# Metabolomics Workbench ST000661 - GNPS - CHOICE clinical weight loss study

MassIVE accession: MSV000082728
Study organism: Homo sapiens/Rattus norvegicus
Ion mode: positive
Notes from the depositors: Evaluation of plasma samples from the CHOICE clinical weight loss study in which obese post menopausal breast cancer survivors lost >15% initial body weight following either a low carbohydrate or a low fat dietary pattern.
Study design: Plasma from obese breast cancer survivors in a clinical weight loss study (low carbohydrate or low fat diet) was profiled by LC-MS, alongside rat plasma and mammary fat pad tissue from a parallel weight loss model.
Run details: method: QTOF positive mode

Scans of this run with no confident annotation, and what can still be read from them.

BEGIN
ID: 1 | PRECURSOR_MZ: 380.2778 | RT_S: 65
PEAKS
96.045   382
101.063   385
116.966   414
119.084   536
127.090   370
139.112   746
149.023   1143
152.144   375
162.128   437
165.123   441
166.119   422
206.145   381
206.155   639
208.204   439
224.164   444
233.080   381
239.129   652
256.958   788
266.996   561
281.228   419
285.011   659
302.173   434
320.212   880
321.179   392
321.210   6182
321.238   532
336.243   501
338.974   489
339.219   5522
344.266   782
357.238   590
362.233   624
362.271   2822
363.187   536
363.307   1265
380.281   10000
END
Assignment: Small ions: 165.123 C6H17N2O3+, 162.128 C11H16N+, 96.045 C5H6NO+.

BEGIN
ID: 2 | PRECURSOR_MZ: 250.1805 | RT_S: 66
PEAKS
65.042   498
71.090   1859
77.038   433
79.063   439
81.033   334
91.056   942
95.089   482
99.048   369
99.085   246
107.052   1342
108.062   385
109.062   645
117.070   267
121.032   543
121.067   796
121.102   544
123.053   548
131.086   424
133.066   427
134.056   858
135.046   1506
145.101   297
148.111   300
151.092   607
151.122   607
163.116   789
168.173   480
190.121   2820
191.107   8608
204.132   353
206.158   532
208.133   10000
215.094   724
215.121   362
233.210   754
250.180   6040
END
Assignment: C15H24NO2+; most likely C15H23NO2 as [M+H]+. No structure assigned.

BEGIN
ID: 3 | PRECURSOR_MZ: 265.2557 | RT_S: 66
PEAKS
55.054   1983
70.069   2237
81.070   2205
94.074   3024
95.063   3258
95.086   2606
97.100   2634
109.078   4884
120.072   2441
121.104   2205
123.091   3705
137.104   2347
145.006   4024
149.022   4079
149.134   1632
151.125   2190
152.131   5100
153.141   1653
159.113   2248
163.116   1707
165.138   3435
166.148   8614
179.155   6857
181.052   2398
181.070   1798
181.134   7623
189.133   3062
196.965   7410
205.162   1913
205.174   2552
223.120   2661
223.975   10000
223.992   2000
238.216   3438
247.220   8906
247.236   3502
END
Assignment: Small ions: 149.134 C11H17+, 55.054 C4H7+.

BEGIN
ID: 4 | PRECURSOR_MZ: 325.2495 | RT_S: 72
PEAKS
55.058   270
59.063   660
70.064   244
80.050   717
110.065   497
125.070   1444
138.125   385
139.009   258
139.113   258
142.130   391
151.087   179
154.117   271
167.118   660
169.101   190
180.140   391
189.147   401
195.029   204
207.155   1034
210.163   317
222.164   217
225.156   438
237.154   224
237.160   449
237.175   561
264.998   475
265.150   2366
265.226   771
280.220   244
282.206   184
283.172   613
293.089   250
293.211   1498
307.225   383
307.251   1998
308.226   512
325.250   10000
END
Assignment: Small ions: 139.113 C9H15O+, 80.050 C5H6N+.

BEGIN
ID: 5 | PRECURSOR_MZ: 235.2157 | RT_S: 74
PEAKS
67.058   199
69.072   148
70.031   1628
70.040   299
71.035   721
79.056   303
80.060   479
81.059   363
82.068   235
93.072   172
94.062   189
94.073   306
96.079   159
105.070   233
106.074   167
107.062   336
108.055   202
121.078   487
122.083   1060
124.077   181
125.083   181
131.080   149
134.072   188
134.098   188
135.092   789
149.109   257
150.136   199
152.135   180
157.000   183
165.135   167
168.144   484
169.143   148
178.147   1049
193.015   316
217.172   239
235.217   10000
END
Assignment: Small ions: 135.092 C8H11N2+, 105.070 C8H9+.

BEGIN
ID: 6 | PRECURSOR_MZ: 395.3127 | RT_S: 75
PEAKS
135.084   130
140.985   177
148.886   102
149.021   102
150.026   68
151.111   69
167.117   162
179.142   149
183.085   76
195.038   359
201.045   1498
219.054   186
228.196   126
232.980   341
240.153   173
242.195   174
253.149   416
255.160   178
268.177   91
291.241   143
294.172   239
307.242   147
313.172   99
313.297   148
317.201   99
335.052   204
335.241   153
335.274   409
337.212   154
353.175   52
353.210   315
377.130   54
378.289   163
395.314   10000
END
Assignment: Ion formula probably C22H44NaO4+. Another ion of the same compound would help confirm this.

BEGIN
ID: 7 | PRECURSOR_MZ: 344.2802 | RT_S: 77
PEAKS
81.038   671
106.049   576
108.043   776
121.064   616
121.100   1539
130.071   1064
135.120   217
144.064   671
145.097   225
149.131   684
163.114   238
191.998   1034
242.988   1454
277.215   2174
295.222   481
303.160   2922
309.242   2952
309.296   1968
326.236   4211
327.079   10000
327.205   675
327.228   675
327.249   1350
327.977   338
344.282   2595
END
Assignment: Ion formula probably C19H38NO4+. A better scan would help confirm this.

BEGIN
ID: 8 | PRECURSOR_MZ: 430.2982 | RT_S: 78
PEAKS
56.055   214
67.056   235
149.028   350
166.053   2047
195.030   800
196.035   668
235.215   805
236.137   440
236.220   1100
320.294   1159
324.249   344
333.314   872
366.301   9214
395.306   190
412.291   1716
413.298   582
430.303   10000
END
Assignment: Candidate ion formulas, none certain: C23H44NO4S+ (56% of fragment height). The first would be C23H43NO4S as [M+H]+. Precursor loses H2O to 412.291.

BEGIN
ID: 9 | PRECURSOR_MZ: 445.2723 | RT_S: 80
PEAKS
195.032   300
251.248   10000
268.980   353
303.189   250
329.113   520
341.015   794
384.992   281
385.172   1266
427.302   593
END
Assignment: Candidate ion formulas, none certain: C25H38ClN4O+ (49% of fragment height).

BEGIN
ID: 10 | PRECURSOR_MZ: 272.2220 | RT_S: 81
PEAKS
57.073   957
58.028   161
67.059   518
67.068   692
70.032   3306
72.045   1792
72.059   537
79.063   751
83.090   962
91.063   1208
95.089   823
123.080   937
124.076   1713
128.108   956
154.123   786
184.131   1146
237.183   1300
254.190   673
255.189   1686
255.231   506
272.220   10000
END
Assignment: Small ions: 154.123 C9H16NO+, 128.108 C7H14NO+, 72.045 C3H6NO+.

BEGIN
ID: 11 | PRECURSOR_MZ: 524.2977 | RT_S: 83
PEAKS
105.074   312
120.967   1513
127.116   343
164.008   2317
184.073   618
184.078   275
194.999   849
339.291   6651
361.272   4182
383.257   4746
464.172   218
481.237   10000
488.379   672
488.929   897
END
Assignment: Ion formula probably C24H47NO9P+. This spectrum alone may not be enough to confirm it.

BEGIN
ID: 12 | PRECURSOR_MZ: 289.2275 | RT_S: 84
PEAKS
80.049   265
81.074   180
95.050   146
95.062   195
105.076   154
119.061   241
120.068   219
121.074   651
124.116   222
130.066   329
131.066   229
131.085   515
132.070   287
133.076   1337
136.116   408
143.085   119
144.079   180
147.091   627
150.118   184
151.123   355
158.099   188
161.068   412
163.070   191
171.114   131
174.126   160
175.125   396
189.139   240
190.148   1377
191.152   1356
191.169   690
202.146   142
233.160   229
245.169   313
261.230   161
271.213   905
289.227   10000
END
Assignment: C18H29N2O+; most likely C18H28N2O as [M+H]+. No structure assigned.

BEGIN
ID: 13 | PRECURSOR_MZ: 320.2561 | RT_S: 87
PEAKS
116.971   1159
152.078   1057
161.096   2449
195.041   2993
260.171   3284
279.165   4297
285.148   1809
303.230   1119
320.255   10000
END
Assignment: The ion is C18H35NNaO2+. Another ion of the same compound would help confirm this.

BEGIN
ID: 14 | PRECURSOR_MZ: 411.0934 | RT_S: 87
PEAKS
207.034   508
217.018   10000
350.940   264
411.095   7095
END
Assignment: Unknown.

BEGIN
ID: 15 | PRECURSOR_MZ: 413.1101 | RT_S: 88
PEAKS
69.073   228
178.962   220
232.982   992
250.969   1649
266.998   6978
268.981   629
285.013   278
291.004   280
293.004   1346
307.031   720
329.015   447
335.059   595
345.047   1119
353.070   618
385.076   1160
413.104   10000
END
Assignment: Reads as siloxane background ion.
